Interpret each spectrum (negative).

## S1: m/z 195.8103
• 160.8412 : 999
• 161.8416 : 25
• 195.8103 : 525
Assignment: Likely inorganic or metal-containing ion. (p = 0.80). RT 0.5 min. Energy setting: 35.

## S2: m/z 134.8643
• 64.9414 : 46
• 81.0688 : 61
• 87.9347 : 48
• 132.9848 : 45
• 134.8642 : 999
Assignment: Likely inorganic or metal-containing ion. (p = 0.65). RT 1.2 min. Energy setting: 35.

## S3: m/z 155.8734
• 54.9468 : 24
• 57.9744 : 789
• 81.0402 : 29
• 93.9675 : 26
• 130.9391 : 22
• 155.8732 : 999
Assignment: Likely inorganic or metal-containing ion. (p = 0.65). RT 2.2 min. Energy setting: 35.

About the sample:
Mass spectrometer: Thermo Q Exactive Orbitrap
Method: HILIC, negative ion mode
Run type: blank
Study: Metabolomic analysis of Axon Regeneration in Xenopus laevis Tectum
Accession: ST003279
